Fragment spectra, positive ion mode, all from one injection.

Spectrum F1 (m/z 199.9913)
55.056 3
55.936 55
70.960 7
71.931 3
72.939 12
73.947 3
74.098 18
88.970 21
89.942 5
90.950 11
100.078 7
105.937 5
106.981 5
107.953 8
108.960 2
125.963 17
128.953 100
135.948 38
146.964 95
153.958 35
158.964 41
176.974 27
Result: Reads as inorganic or metal-containing ion. Elutes at 1074 s.

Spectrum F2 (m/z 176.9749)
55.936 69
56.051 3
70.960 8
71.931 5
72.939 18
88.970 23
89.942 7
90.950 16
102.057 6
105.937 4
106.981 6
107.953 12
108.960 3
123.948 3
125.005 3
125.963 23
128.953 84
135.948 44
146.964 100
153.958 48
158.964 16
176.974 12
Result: Reads as inorganic or metal-containing ion. Elutes at 1074 s.

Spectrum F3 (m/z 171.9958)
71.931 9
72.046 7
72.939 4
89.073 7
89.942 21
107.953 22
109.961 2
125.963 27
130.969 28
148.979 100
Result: Reads as inorganic or metal-containing ion. Elutes at 1074 s.

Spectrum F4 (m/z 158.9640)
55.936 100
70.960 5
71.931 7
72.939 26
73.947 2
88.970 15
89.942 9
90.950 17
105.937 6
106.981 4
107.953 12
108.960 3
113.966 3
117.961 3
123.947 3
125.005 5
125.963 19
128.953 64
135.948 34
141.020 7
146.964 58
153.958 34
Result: Reads as inorganic or metal-containing ion. Elutes at 1075 s.

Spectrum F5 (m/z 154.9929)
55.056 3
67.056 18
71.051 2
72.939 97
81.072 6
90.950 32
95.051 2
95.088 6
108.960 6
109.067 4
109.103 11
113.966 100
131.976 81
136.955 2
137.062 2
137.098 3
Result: Reads as inorganic or metal-containing ion. Elutes at 1075 s.

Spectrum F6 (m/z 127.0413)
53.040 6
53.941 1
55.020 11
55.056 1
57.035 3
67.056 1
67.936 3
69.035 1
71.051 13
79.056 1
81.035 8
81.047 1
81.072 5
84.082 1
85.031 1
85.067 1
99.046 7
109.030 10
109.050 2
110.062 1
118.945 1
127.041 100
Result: Losses from the precursor: H2O to 109.030, CO to 99.046, CH2O2 to 81.035, C2H2O3 to 53.040. Elutes at 1075 s.

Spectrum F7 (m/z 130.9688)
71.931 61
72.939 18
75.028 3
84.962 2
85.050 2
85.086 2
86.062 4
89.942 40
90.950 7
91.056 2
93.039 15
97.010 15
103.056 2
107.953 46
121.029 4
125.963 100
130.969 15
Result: Reads as inorganic or metal-containing ion. Elutes at 1075 s.

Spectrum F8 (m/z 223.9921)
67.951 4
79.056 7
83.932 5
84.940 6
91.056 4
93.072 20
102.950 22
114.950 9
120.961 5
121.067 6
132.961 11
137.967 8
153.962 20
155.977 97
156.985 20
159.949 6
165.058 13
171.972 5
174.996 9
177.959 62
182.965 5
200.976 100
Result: Reads as inorganic or metal-containing ion. Elutes at 1075 s.

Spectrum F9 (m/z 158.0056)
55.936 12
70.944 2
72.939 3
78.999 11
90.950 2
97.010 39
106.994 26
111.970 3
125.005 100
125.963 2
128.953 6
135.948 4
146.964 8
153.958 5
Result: Formula candidates: C3H3F3NO3+ (score 1.00, explains 47%). If C3H3F3NO3+: peaks explained: 125.005 C3H3F2O3+, 106.994 C3HF2O2+, 97.010 C2H3F2O2+, 78.999 C2HF2O+. Elutes at 1076 s.

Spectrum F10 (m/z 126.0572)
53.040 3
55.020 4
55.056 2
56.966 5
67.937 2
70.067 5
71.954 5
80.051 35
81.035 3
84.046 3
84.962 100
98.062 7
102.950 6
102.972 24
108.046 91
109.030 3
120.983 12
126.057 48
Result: Losses from the precursor: H2O to 108.046, CH2O2 to 80.051. Elutes at 1076 s.

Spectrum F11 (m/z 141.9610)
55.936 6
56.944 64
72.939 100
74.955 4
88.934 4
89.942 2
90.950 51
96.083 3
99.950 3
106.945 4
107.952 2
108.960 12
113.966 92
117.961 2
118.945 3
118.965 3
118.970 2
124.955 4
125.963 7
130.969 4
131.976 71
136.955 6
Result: Reads as inorganic or metal-containing ion. Elutes at 1077 s.

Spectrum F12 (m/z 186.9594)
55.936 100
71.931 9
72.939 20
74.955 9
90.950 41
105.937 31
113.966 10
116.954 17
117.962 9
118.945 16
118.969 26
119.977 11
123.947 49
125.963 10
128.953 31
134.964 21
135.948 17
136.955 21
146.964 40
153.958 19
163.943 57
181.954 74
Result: Reads as inorganic or metal-containing ion. Elutes at 1077 s.

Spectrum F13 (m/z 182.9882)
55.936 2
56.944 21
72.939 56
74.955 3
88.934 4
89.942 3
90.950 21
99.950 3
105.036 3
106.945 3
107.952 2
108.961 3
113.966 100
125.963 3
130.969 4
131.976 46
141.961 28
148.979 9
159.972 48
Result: Reads as inorganic or metal-containing ion. Elutes at 1079 s.

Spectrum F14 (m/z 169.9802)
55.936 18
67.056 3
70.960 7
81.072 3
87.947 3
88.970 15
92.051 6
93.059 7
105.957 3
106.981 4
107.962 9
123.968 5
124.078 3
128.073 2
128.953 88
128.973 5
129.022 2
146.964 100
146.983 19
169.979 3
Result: Reads as inorganic or metal-containing ion. Elutes at 1079 s.

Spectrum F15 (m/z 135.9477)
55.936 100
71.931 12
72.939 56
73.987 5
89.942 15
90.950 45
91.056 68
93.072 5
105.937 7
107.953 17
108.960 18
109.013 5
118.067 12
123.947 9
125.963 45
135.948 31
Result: Reads as inorganic or metal-containing ion. Elutes at 1079 s.

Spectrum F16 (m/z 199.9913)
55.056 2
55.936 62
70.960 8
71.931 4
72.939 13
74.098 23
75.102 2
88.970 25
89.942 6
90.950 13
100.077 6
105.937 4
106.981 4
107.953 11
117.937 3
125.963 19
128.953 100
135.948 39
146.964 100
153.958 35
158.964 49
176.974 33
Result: Reads as inorganic or metal-containing ion. Elutes at 1080 s.

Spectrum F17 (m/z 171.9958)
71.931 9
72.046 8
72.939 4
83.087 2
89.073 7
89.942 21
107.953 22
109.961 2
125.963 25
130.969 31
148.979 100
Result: Reads as inorganic or metal-containing ion. Elutes at 1080 s.

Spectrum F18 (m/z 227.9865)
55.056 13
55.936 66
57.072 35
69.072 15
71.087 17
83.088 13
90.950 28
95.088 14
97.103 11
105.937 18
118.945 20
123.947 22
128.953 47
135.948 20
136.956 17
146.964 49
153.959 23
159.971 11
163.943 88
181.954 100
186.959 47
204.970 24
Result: Reads as inorganic or metal-containing ion. Elutes at 1080 s.

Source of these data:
Source: Homo sapiens
Study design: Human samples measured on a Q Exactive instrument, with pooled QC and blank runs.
Method: Q Exactive
Dataset: data grenoble-08-06-2020-blabla
